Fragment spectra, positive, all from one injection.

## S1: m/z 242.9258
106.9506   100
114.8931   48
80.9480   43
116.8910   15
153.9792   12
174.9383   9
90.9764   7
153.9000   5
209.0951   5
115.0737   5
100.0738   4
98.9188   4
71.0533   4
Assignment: Reads as inorganic or metal-containing ion. (p = 0.80). It comes off at 16 s.

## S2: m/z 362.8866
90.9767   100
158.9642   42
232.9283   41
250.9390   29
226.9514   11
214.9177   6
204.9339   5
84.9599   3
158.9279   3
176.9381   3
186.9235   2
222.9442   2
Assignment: Reads as inorganic or metal-containing ion. (p = 0.80). It comes off at 14 s.

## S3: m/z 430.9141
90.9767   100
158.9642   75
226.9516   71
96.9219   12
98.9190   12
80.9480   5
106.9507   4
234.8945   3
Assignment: Likely salt cluster ion: C6H6O12Na7+. (p = 0.84). It comes off at 15 s.

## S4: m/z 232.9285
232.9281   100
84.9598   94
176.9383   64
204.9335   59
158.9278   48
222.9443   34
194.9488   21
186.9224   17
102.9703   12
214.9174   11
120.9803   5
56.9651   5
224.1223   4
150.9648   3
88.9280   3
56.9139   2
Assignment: Reads as inorganic or metal-containing ion. (p = 0.80). It comes off at 13 s.

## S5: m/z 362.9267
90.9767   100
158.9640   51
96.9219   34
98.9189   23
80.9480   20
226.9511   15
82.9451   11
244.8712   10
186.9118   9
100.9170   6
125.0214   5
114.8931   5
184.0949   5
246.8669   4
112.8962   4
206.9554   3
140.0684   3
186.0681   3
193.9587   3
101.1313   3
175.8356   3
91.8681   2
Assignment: Reads as inorganic or metal-containing ion. (p = 0.65). It comes off at 15 s.

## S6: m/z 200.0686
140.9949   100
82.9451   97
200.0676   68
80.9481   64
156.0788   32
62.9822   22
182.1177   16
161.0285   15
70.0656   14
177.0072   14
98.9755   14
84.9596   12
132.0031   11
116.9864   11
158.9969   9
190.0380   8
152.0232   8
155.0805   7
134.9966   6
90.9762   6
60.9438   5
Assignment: Ion formula C7H15KNO3+; adduct and structure open. Another ion of the same compound would help confirm this. It comes off at 17 s.

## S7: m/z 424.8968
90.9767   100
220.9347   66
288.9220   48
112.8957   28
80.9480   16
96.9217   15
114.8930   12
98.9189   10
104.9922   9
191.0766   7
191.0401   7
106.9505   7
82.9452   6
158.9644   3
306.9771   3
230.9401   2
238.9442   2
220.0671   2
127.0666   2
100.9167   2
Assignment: Reads as inorganic or metal-containing ion. (p = 0.80). It comes off at 15 s.

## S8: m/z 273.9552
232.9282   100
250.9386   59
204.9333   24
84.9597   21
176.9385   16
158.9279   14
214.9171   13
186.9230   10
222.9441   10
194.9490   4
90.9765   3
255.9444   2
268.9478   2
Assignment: Reads as inorganic or metal-containing ion. (p = 0.80). It comes off at 13 s.

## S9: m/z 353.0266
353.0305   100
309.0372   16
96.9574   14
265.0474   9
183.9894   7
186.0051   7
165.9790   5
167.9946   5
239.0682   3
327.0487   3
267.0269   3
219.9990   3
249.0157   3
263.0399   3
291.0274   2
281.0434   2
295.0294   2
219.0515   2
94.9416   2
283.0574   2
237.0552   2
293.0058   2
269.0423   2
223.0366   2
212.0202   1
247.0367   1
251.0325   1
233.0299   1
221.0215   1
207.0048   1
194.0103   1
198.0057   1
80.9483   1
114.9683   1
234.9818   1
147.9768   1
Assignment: Likely calcium adduct ion: CaC10H14N2O8Na+. (p = 0.81). It comes off at 20 s.

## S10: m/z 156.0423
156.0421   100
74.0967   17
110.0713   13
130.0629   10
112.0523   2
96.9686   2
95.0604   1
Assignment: No confident formula. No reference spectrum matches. It comes off at 16 s.

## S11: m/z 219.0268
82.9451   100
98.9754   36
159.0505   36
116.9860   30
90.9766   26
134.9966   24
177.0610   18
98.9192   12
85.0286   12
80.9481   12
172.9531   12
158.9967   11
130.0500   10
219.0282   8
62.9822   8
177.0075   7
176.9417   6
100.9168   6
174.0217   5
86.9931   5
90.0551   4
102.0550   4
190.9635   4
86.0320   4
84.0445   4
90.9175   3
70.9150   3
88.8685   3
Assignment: Low-mass fragments fit 130.0500 C5H8NO3+, 85.0286 C4H5O2+. No confident formula. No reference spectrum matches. It comes off at 18 s.

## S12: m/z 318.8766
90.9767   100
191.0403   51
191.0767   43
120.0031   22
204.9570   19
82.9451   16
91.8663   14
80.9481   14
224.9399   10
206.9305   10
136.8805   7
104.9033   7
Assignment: Reads as inorganic or metal-containing ion. (p = 0.65). It comes off at 14 s.

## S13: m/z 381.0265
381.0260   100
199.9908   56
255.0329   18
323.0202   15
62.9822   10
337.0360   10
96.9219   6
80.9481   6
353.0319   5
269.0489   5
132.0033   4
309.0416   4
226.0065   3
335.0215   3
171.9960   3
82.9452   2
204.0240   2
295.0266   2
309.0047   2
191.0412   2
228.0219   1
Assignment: Tentative composition C14H10ClF4N2O4+. (p = 0.64). It comes off at 19 s.
Possible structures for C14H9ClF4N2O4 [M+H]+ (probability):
  flufenpyr, Cc1c(C(F)(F)F)cnn(-c2cc(OCC(=O)O)c(Cl)cc2F)c1=O 23%
  none of these 77%
Peaks:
  226.0065 C10H6ClFNO2+
  255.0329 C11H9ClFN2O2+
  309.0416 C12H10ClF4N2O+ (loss of C2O3)
  323.0202 C12H8ClF4N2O2+ (loss of C2H2O2)
  335.0215 C13H8ClF4N2O2+ (loss of CH2O2)
  337.0360 C13H10ClF4N2O2+ (loss of CO2)
  353.0319 C13H10ClF4N2O3+ (loss of CO)
  381.0260 C14H10ClF4N2O4+ precursor

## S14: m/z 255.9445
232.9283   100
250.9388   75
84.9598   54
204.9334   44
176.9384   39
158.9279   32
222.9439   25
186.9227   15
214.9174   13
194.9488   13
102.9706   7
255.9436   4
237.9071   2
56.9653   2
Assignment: Reads as inorganic or metal-containing ion. (p = 0.80). It comes off at 14 s.

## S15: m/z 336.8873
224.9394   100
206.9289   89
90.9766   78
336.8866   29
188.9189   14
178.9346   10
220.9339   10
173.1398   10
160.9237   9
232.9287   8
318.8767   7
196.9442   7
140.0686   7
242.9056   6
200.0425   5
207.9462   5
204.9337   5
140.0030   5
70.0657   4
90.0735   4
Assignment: Reads as inorganic or metal-containing ion. (p = 0.80). It comes off at 14 s.

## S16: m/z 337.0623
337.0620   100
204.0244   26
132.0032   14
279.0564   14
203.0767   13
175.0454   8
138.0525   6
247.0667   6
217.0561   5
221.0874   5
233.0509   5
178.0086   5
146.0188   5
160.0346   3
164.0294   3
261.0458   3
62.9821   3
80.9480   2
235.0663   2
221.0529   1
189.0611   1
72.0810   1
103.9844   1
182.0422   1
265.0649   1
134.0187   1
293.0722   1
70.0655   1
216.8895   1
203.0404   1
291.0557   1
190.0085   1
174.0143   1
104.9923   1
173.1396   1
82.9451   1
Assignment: Low-mass fragments fit 72.0810 C4H10N+. Ranked ion formulas (unconfirmed): C16H14N2NaO3S+, score 0.08. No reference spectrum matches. It comes off at 18 s.

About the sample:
Source: Homo sapiens
Acquired on: Q Exactive
Study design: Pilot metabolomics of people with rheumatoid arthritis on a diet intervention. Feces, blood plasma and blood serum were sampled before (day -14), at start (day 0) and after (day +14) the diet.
This injection: treatment: Rox diet; clinical group: rheumatoid arthritis; time: day 0 of diet; material: blood plasma
Title: Pilot Data - Human Rheumatoid arthritis
Tags: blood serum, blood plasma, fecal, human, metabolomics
